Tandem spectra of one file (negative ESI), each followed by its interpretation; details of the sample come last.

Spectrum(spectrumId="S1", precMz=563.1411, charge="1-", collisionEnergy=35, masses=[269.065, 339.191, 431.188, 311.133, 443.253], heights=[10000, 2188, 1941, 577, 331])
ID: The ion is C26H27O14-. A better scan would help confirm this. RT 3823 s.

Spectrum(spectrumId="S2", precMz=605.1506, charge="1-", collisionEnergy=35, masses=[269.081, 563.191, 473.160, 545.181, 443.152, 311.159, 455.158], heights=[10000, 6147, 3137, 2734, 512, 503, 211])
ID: Ion formula probably C28H29O15-. A better scan would help confirm this. Some main peaks are unassigned, so the spectrum may be mixed. RT 3835 s.

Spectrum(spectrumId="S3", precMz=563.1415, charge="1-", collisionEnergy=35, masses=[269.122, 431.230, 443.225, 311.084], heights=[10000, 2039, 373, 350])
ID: Ion formula probably C26H27O14-. A better scan would help confirm this. RT 3783 s.

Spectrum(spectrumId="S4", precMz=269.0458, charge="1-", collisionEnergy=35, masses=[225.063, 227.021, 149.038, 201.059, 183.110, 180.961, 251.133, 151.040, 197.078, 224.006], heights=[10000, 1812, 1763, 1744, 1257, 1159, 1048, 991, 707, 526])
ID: The ion is C15H9O5-. A better scan would help confirm this. Some main peaks are unassigned, so the spectrum may be mixed. RT 3899 s.

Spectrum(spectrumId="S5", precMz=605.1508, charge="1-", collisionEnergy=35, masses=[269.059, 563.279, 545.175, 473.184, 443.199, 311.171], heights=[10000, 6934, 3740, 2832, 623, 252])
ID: Ion formula probably C28H29O15-. A better scan would help confirm this. RT 3793 s.

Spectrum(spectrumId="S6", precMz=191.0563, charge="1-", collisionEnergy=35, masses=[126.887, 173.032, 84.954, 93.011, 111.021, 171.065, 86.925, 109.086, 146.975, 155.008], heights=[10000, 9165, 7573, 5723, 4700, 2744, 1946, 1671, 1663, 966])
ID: Ion formula probably C7H11O6-. Some main peaks are unassigned, so the spectrum may be mixed. RT 3791 s.

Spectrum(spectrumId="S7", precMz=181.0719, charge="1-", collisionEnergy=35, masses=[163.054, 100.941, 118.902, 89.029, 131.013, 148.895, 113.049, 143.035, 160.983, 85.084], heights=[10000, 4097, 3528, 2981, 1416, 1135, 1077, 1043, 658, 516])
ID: Likely formula C6H14O6 ([M-H]-, ion C6H13O6-). Some main peaks are unassigned, so the spectrum may be mixed. RT 3773 s.

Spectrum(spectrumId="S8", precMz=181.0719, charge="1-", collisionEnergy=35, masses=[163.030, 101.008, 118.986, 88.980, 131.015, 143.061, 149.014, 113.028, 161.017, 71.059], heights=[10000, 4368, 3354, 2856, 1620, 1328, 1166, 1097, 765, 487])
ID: Ion formula probably C6H13O6-. Some main peaks are unassigned, so the spectrum may be mixed. RT 3890 s.

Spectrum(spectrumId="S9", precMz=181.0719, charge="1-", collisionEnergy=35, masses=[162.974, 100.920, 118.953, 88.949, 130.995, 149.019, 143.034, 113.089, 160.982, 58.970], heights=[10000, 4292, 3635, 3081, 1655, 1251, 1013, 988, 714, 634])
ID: Ion formula probably C6H13O6-. Some main peaks are unassigned, so the spectrum may be mixed. RT 3803 s.

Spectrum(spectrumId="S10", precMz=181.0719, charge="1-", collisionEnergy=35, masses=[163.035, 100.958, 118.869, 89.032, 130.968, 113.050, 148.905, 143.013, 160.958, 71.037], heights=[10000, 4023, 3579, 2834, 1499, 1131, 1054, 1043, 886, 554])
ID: Ion formula probably C6H13O6-. A better scan would help confirm this. Some main peaks are unassigned, so the spectrum may be mixed. RT 3830 s.

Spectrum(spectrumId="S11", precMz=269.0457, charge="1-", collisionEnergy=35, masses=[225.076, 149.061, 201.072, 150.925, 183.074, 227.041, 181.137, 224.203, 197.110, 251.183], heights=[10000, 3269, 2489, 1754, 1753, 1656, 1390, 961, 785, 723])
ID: Ion formula probably C15H9O5-. A better scan would help confirm this. Some main peaks are unassigned, so the spectrum may be mixed. RT 3812 s.

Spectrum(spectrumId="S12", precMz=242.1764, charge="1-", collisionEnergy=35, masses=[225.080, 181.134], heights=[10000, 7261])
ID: The ion is C13H24NO3-. A better scan would help confirm this. Some main peaks are unassigned, so the spectrum may be mixed. RT 3777 s.

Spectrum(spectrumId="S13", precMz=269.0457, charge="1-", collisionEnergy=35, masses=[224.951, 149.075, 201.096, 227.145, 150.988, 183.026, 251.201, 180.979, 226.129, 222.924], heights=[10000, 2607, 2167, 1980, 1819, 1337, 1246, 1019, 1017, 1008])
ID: Ion formula probably C15H9O5-. A better scan would help confirm this. Some main peaks are unassigned, so the spectrum may be mixed. RT 3778 s.

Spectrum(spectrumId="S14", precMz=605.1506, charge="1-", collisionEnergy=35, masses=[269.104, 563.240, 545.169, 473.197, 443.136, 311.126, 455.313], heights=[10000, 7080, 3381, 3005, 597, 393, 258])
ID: Ion formula probably C28H29O15-. A better scan would help confirm this. RT 3877 s.

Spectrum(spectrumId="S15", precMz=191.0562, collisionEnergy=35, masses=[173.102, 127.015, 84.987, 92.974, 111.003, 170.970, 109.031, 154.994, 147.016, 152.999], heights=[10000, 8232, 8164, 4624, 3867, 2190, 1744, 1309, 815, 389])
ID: Ion formula probably C7H11O6-. Some main peaks are unassigned, so the spectrum may be mixed. RT 3819 s.

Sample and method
Listed for the study as a whole: Petroselinum crispum, blank sample
Mass spectrometer: LTQ-FT (Thermo Fisher Scientific)
Run details: treatment: greenhouse grown; organism: Petroselinum crispum; cultivar: Paramount; tissue: shoot
Study: LC-MS analysis of parsley
